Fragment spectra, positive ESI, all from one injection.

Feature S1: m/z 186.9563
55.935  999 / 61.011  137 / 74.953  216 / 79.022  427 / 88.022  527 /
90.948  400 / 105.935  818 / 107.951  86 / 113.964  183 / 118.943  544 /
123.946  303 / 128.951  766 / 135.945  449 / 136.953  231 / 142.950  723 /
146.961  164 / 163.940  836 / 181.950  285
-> Likely inorganic or metal-containing ion. Elutes at 2.1 min.

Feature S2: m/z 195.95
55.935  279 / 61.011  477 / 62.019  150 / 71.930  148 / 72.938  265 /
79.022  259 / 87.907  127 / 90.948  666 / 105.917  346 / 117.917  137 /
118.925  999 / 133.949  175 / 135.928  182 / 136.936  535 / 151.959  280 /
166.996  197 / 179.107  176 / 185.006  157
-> Likely inorganic or metal-containing ion. Elutes at 2.3 min.

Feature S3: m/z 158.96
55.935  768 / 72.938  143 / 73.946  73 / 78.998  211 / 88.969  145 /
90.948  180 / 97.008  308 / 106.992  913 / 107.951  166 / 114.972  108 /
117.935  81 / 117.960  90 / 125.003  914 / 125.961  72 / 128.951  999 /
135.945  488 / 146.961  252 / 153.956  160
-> Likely inorganic or metal-containing ion. Elutes at 2.3 min.

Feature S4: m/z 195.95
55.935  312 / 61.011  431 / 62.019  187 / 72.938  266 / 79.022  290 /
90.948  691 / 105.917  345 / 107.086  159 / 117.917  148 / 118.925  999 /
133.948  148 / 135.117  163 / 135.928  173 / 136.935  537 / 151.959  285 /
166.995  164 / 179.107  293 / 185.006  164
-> Likely inorganic or metal-containing ion. Elutes at 2.1 min.

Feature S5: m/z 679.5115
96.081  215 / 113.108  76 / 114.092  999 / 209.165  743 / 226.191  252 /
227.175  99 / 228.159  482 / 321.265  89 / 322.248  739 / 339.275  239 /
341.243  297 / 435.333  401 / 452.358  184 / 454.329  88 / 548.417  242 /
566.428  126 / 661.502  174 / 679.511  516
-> By mass alone: 114.092 C6H12NO+, 113.108 C6H13N2+, 96.081 C6H10N+. Formula: undetermined. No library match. Elutes at 2.3 min.

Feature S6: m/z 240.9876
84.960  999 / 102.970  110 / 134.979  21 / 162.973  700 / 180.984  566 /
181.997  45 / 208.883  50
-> Likely inorganic or metal-containing ion. Elutes at 2.3 min.

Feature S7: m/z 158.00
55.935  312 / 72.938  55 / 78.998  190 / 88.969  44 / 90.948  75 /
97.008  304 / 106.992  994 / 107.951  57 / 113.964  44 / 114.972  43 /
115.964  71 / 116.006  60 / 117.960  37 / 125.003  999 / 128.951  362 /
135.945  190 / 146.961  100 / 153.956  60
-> Likely inorganic or metal-containing ion. Elutes at 2.3 min.

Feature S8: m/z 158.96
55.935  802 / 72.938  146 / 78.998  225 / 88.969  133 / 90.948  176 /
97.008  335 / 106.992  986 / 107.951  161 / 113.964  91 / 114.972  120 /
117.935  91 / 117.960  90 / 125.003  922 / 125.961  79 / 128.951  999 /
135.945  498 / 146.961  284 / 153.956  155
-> Likely inorganic or metal-containing ion. Elutes at 2.2 min.

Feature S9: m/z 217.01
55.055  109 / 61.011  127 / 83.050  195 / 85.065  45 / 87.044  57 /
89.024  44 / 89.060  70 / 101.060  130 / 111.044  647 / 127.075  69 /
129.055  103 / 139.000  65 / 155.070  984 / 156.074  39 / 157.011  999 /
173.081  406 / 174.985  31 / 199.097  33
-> Formula: undetermined. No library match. Elutes at 2.2 min.

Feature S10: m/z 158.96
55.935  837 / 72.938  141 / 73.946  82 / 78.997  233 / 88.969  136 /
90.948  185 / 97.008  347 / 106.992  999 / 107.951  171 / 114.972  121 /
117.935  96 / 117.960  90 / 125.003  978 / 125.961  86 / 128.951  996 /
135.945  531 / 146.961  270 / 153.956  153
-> Likely inorganic or metal-containing ion. Elutes at 2.2 min.

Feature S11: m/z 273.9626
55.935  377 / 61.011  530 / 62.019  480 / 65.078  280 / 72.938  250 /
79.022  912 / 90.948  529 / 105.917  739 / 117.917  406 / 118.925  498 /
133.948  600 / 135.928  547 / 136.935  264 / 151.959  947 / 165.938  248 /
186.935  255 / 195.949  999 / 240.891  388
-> Likely inorganic or metal-containing ion. Elutes at 2.3 min.

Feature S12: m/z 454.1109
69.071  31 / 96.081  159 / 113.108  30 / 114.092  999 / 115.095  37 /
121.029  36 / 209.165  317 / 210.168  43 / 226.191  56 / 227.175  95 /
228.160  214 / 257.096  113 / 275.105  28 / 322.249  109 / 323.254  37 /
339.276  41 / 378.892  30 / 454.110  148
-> By mass alone: 114.092 C6H12NO+, 96.081 C6H10N+. Formula: undetermined. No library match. Elutes at 2.3 min.

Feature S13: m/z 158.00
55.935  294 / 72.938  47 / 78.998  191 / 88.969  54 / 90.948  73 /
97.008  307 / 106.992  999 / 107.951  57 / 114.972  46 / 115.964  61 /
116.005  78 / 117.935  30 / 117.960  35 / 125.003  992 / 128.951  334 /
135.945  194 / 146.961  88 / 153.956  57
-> Likely inorganic or metal-containing ion. Elutes at 2.1 min.

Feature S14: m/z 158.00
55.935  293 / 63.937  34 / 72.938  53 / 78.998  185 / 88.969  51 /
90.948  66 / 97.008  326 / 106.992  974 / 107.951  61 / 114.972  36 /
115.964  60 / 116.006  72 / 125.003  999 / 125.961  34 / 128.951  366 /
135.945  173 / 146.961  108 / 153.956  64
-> Likely inorganic or metal-containing ion. Elutes at 2.2 min.

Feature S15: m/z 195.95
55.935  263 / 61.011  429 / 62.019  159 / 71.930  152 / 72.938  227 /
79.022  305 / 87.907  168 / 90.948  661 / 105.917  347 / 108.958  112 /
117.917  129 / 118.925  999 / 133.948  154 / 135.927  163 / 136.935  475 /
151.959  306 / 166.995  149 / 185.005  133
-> Likely inorganic or metal-containing ion. Elutes at 2.2 min.

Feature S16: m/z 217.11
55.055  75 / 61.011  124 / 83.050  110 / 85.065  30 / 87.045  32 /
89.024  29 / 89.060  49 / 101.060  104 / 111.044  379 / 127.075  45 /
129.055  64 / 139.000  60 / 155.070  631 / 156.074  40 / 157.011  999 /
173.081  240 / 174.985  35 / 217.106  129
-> By mass alone: 83.050 C5H7O+, 55.055 C4H7+. Formula: undetermined. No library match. Elutes at 2.2 min.

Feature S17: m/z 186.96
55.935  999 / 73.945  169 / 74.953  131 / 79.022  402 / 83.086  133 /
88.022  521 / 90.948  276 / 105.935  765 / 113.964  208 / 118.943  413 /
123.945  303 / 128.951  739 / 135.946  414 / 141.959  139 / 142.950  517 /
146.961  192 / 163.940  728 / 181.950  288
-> Likely inorganic or metal-containing ion. Elutes at 2.2 min.

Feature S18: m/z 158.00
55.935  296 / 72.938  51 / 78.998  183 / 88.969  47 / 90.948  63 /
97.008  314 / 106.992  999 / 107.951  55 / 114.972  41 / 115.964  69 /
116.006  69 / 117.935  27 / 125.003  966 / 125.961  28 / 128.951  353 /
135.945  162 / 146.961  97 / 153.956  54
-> Likely inorganic or metal-containing ion. Elutes at 2.4 min.

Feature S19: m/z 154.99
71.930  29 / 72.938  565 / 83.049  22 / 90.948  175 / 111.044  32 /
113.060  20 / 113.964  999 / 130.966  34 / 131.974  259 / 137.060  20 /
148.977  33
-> Likely inorganic or metal-containing ion. Elutes at 2.2 min.

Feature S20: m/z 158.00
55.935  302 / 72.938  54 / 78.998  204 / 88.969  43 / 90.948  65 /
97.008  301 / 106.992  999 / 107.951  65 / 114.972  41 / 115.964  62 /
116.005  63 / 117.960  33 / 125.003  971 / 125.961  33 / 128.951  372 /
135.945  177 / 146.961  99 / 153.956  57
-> Likely inorganic or metal-containing ion. Elutes at 2.3 min.

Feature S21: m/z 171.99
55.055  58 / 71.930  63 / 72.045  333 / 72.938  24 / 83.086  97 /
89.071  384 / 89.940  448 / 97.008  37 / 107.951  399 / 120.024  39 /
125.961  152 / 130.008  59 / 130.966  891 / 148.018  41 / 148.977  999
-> Likely inorganic or metal-containing ion. Elutes at 2.3 min.

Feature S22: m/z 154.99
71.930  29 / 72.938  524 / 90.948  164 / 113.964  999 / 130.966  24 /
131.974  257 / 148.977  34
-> Likely inorganic or metal-containing ion. Elutes at 2.3 min.

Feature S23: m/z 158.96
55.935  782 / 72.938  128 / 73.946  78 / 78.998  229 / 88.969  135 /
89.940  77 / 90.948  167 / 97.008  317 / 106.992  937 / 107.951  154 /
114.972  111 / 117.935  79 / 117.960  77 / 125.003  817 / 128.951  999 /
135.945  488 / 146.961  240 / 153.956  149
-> Likely inorganic or metal-containing ion. Elutes at 2.1 min.

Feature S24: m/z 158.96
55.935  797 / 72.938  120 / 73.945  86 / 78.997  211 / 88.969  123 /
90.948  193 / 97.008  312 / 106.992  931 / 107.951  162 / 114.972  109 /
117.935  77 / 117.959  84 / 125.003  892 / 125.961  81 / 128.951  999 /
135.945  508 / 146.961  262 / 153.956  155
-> Likely inorganic or metal-containing ion. Elutes at 2.4 min.

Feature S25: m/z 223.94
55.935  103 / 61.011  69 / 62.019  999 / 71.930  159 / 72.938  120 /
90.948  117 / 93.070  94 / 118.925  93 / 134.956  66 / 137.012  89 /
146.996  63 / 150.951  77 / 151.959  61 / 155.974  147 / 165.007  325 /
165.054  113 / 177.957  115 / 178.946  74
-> Formula: undetermined. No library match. Elutes at 2.3 min.

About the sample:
Species: Euphorbiaceae
Mass spectrometer: Q-Exactive Plus
Preparation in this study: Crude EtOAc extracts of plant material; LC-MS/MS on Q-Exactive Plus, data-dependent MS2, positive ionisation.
Extract: ethyl acetate
Material: plant crude extract
Method: Q-Exactive Plus, ddMS2, positive mode
Setting: New Caledonia
Title: New Caledonian Euphorbiaceae part2
